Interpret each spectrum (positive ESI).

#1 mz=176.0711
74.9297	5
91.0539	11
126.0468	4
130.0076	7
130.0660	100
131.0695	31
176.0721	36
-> [M+H]+ of C10H9NO2, probably Indole-3-acetic acid, O=C(O)Cc1c[nH]c2ccccc12. (p = 0.81). Retention 160 s.
Peak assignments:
176.0721: C10H10NO2+ (precursor)
130.0660: C9H8N+ indolylmethyl (quinolinium)
91.0539: C7H7+
Ranked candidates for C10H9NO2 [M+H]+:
Indole-3-acetic acid, O=C(O)Cc1c[nH]c2ccccc12: 81%
not listed: 19%

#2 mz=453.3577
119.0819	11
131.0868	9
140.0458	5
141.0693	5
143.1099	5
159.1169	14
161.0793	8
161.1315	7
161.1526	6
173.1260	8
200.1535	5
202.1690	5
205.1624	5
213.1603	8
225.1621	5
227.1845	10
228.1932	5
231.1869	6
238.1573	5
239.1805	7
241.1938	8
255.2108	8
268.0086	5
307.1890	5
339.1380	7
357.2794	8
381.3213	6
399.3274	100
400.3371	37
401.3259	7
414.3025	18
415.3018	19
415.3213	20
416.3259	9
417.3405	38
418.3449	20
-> Composition C27H49O5+; not identified further. Retention 214 s.

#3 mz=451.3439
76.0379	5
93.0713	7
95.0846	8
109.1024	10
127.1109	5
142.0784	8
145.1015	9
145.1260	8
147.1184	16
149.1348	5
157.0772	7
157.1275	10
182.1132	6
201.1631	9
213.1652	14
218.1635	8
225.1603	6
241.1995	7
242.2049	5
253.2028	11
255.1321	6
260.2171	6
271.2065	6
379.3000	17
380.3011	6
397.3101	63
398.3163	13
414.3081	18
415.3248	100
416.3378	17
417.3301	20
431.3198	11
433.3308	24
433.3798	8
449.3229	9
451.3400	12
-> Composition C27H47O5+; not identified further. Retention 200 s.

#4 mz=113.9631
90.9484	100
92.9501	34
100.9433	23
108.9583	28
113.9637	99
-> Reads as inorganic or metal-containing ion. (p = 0.80). Retention 293 s.

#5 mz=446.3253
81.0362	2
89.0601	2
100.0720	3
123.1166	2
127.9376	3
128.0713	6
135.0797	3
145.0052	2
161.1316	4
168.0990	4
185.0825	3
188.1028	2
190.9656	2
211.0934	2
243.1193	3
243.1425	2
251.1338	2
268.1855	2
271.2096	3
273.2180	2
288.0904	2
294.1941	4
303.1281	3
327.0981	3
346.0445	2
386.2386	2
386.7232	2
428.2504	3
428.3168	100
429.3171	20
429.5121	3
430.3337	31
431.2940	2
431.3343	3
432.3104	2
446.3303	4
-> Tentative composition C27H44NO4+. This scan alone may not settle the call. (p = 0.88). Retention 178 s.
Peak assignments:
446.3303: C27H44NO4+ (precursor)
428.3168: C27H42NO3+
161.1316: C12H17+
128.0713: C6H10NO2+

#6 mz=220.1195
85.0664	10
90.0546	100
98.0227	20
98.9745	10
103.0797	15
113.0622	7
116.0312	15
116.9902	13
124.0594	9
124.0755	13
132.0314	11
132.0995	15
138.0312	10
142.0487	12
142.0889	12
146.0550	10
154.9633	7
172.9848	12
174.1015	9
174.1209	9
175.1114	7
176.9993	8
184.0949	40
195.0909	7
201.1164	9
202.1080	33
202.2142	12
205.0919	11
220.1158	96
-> Mass differences fit H2O to 202.1080. Low-mass fragments fit 90.0546 C3H8NO2+. Retention 34 s.

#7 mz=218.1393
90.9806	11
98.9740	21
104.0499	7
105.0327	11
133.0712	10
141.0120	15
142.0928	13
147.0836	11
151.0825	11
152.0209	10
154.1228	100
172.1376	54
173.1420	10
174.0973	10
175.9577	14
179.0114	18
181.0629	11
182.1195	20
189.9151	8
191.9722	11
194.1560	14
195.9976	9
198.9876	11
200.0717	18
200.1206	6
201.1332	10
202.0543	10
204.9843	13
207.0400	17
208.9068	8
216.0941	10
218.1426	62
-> Mass differences fit CH2O2 + H2O to 154.1228. Low-mass fragments fit 154.1228 C9H16NO+. Retention 64 s.

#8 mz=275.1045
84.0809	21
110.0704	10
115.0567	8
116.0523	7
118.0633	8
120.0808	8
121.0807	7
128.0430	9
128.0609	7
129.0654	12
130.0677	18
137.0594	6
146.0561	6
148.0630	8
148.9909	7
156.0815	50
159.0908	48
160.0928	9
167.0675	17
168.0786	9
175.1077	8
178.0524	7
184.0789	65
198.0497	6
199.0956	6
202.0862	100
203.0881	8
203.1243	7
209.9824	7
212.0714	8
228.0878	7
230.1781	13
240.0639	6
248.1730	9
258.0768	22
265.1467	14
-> Tentative composition C14H15N2O4+. This scan alone may not settle the call. (p = 0.72). Retention 140 s.
Peak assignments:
258.0768: C14H12NO4+
240.0639: C14H10NO3+
212.0714: C13H10NO2+
202.0862: C12H12NO2+
159.0908: C10H11N2+
156.0815: C11H10N+
137.0594: C8H9O2+
129.0654: C5H9N2O2+
120.0808: C8H10N+
84.0809: C5H10N+
Ranked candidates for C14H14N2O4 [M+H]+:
CC1(C(=O)O)NC(C(=O)O)Cc2c1[nH]c1ccccc21: 6%
O=C(O)OC(=O)C1CNCCc2c1[nH]c1ccccc21: 4%
not listed: 90%

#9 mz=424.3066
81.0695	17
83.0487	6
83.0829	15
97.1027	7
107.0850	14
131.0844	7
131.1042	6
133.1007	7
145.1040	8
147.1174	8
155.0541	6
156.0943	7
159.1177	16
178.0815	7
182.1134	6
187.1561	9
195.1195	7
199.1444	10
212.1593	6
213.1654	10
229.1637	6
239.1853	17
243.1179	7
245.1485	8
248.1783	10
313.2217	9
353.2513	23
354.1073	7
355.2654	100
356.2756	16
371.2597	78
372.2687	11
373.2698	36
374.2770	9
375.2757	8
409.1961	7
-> Low-mass fragments fit 159.1177 C12H15+, 147.1174 C11H15+, 133.1007 C10H13+, 107.0850 C8H11+, 81.0695 C6H9+. Retention 207 s.

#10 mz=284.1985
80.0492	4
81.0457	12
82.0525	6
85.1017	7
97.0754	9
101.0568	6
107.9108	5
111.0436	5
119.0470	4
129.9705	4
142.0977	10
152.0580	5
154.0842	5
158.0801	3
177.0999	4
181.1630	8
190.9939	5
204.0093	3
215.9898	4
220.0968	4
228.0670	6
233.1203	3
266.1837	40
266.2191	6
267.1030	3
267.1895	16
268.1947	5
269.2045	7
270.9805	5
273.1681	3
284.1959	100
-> Tentative composition C14H26N3O3+. This scan alone may not settle the call. Retention 50 s.

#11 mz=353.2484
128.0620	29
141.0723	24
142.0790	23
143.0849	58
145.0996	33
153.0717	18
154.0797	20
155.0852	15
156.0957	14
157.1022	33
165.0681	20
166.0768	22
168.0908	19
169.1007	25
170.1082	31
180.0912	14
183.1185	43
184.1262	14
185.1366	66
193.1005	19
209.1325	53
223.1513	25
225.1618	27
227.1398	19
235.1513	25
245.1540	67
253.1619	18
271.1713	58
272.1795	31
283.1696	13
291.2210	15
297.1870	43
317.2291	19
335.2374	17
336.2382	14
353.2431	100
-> Mass differences fit H2O to 335.2374, C4H8 to 297.1870. Low-mass fragments fit 169.1007 C13H13+, 155.0852 C12H11+, 143.0849 C11H11+. Retention 194 s.

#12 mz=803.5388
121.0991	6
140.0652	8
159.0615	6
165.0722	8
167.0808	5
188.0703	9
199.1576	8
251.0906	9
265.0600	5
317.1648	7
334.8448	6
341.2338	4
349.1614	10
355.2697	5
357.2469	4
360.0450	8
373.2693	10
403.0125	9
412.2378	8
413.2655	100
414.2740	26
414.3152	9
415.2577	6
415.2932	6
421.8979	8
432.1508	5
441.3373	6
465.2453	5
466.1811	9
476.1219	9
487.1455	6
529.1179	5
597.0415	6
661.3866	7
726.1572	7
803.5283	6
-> Composition C48H76NaO8+; not identified further. This scan alone may not settle the call. (p = 0.95). Retention 224 s.
Peak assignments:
441.3373: C29H45O3+
415.2577: C27H36NaO2+
373.2693: C22H38NaO3+
349.1614: C17H26NaO6+
341.2338: C19H33O5+
251.0906: C13H15O5+
159.0615: C5H12NaO4+

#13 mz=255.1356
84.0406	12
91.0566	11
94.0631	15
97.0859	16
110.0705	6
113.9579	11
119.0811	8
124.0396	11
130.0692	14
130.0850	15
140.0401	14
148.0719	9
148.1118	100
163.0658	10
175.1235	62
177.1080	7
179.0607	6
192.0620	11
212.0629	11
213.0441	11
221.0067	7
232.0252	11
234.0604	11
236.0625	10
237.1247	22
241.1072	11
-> Tentatively pyrraline, NC(CCCCn1c(C=O)ccc1CO)C(=O)O (C12H18N2O4, [M+H]+). Class: Carboxylic acids and derivatives. This scan alone may not settle the call. (p = 0.60). Retention 43 s.
Peak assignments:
237.1247: C12H17N2O3+
175.1235: C11H15N2+
148.1118: C10H14N+
130.0850: C6H12NO2+
124.0396: C6H6NO2+
119.0811: C4H11N2O2+
Ranked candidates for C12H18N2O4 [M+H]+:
pyrraline, NC(CCCCn1c(C=O)ccc1CO)C(=O)O: 60%
not listed: 40%
